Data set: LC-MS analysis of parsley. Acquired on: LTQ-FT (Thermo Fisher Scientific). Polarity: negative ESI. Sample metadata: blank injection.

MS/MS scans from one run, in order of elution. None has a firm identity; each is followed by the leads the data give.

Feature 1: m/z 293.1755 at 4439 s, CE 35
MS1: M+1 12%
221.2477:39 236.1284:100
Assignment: Tentative composition C17H25O4-. This scan alone may not settle the call. Some main peaks are unassigned, so the spectrum may be mixed.

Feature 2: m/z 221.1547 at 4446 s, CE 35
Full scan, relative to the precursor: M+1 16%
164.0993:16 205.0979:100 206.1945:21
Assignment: Tentative composition C14H21O2-. This scan alone may not settle the call. Some main peaks are unassigned, so the spectrum may be mixed.

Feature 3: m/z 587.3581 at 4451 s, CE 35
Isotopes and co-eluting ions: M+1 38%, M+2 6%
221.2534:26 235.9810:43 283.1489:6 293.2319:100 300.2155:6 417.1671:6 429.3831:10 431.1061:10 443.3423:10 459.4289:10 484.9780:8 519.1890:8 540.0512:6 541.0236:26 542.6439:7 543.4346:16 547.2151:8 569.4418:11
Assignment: Tentative composition C34H51O8-. Some main peaks are unassigned, so the spectrum may be mixed.

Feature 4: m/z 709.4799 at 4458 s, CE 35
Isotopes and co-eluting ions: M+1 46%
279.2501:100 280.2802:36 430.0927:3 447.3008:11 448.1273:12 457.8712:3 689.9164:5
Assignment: Tentative composition C40H70O8P-. This scan alone may not settle the call. Some main peaks are unassigned, so the spectrum may be mixed.

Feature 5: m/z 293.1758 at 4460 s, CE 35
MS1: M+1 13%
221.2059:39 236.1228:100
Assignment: Tentative composition C17H25O4-. This scan alone may not settle the call.

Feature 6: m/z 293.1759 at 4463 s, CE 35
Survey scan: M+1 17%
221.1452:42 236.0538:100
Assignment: Tentative composition C17H25O4-. Some main peaks are unassigned, so the spectrum may be mixed.

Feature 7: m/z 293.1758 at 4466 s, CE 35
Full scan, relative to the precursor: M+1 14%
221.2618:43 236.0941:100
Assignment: Tentative composition C17H25O4-. Some main peaks are unassigned, so the spectrum may be mixed.

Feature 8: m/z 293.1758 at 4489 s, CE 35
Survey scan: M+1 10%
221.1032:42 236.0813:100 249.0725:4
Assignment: Tentative composition C17H25O4-. This scan alone may not settle the call. Some main peaks are unassigned, so the spectrum may be mixed.

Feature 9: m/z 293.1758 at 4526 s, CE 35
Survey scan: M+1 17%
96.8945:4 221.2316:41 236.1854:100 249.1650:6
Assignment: Tentative composition C17H25O4-. This scan alone may not settle the call. Some main peaks are unassigned, so the spectrum may be mixed.

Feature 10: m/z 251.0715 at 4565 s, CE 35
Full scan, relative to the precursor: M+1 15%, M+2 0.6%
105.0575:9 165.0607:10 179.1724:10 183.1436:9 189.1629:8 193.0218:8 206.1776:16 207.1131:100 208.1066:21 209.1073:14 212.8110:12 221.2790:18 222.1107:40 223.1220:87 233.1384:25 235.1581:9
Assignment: Tentative composition C16H11O3-. This scan alone may not settle the call.

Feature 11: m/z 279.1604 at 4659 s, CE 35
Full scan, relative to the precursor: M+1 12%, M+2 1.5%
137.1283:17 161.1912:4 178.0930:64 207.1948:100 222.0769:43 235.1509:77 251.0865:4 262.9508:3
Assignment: Tentative composition C16H23O4-. This scan alone may not settle the call. Some main peaks are unassigned, so the spectrum may be mixed.

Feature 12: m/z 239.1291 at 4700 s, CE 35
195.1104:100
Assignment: Tentative composition C13H19O4-. This scan alone may not settle the call. Some main peaks are unassigned, so the spectrum may be mixed.

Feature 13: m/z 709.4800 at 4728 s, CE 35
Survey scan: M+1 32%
279.2321:100[C18H31O2-] 280.2620:32 447.3591:15[C25H52O4P-] 448.2267:6
Assignment: [M-H]- of C40H71O8P; a weak lead is CCCCCC=CCC=CCCCCCCCC(=O)OCC(COP(=O)(O)OC)OC(=O)CCCCCCCC=CCC=CCCCCC or something close to it. This scan alone may not settle the call. (p = 0.69)

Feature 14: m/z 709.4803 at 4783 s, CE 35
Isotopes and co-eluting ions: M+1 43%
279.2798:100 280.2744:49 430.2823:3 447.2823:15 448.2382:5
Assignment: Tentative composition C40H70O8P-. This scan alone may not settle the call. Some main peaks are unassigned, so the spectrum may be mixed.

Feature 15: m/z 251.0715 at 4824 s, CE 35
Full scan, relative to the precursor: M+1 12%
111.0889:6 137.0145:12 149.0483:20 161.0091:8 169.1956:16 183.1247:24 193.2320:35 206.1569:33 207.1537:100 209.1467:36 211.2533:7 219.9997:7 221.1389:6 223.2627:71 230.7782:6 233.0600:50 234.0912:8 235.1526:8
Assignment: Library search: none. No confident formula. Losses from the precursor: H2O to 233.0600.
